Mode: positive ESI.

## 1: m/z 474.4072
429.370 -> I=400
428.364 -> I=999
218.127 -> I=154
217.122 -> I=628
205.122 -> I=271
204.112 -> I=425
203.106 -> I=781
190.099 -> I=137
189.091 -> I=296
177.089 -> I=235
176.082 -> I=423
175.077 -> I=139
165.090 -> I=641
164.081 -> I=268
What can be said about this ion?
Tentative formulas, best first: C29H52N3O2+ (85% of fragment height). Mass differences fit C2H6O to 428.364. Retention time: 692 s.

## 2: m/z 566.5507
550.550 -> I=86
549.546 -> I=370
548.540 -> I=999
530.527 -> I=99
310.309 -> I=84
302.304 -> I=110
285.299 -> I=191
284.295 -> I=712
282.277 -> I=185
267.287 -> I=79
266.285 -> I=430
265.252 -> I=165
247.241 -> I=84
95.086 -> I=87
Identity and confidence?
Tentatively the lipid Cer 36:1;O2 (C36H71NO3, [M+H]+). Retention time: 700 s.

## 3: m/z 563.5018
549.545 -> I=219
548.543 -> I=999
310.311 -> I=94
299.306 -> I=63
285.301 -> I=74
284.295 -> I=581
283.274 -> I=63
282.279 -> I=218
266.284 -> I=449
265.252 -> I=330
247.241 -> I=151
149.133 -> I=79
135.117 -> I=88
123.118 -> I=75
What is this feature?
Small ions: 149.133 C11H17+, 135.117 C10H15+. Retention time: 701 s.

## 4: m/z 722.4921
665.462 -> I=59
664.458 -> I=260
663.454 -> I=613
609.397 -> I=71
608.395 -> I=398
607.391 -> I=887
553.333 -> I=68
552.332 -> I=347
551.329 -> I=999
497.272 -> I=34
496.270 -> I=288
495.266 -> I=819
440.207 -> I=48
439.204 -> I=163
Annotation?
No confident match or formula. Retention time: 702 s.

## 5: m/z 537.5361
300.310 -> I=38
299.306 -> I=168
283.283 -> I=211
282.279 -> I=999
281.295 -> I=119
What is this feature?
[M+H]+ of C34H68N2O2; a weak lead is N-[2-(hexadecanoylamino)ethyl]hexadecanamide, CCCCCCCCCCCCCCCC(=O)NCCNC(=O)CCCCCCCCCCCCCCC or something close to it. Retention time: 708 s.
Structure candidates for C34H68N2O2 [M+H]+, most likely first: N-[2-(hexadecanoylamino)ethyl]hexadecanamide, CCCCCCCCCCCCCCCC(=O)NCCNC(=O)CCCCCCCCCCCCCCC 0.68 | something else 0.32

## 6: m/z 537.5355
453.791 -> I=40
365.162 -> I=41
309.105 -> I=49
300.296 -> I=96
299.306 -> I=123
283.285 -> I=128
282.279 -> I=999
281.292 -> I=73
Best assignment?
[M+H]+ of C34H68N2O2; a weak lead is N-[2-(hexadecanoylamino)ethyl]hexadecanamide, CCCCCCCCCCCCCCCC(=O)NCCNC(=O)CCCCCCCCCCCCCCC or something close to it. A better scan would help confirm this. Retention time: 738 s.
Structure candidates for C34H68N2O2 [M+H]+, most likely first: N-[2-(hexadecanoylamino)ethyl]hexadecanamide, CCCCCCCCCCCCCCCC(=O)NCCNC(=O)CCCCCCCCCCCCCCC 0.70 | something else 0.30

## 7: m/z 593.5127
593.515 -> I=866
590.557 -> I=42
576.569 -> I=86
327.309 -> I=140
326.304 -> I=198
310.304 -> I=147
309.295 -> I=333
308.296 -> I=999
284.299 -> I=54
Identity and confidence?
Composition C35H70NaO5+; not identified further. Another ion of the same compound would help confirm this. Much of the strong signal is not assigned to this ion. Retention time: 743 s.

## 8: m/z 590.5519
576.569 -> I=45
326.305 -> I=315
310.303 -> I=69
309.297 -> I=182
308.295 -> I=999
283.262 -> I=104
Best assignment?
Main product ions: 326.305 C20H40NO2+, 308.295 C20H38NO+, 283.262 C18H35O2+. [M+H]+ of C38H71NO3; a weak lead is 2-[(9Z)-octadecenoylamino]ethyl (9Z)-octadecenoate, CCCCCCCCC=CCCCCCCCC(=O)NCCOC(=O)CCCCCCCC=CCCCCCCCC or something close to it. Retention time: 744 s.
Structure candidates for C38H71NO3 [M+H]+, most likely first: 2-[(9Z)-octadecenoylamino]ethyl (9Z)-octadecenoate, CCCCCCCCC=CCCCCCCCC(=O)NCCOC(=O)CCCCCCCC=CCCCCCCCC 0.60 | something else 0.40

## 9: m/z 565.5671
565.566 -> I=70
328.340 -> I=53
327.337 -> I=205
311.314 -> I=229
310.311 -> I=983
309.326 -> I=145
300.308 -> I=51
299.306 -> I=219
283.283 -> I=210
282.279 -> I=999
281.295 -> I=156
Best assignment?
Fragments: 310.311 C20H40NO+, 282.279 C18H36NO+. Likely N-[2-(hexadecanoylamino)ethyl]octadecanamide, CCCCCCCCCCCCCCCCCC(=O)NCCNC(=O)CCCCCCCCCCCCCCC or a close isomer (C36H72N2O2, [M+H]+). Likely class: Fatty Acyls. Retention time: 772 s.
Structure candidates for C36H72N2O2 [M+H]+, most likely first: N-[2-(hexadecanoylamino)ethyl]octadecanamide, CCCCCCCCCCCCCCCCCC(=O)NCCNC(=O)CCCCCCCCCCCCCCC 0.73 | something else 0.27

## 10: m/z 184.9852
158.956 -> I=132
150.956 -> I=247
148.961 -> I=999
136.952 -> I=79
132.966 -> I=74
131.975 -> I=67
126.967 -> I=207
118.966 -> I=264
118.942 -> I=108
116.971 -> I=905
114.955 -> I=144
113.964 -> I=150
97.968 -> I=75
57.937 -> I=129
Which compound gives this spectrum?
Reads as inorganic or metal-containing ion. Retention time: 793 s.

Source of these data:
Source: Homo sapiens
Acquired on: maXis
Study design: Untargeted LC-MS/MS metabolomics of human fecal samples extracted with methanol.
Preparation in this study: Standard methanol extraction of feces; C18 reversed-phase UHPLC; Bruker maXis Impact Q-TOF, positive mode LC-MS/MS.
Sample metadata: method: C18 RP-UHPLC, positive mode, maXis Impact; material: feces; extract: methanol
Data set: DDW fecal samples
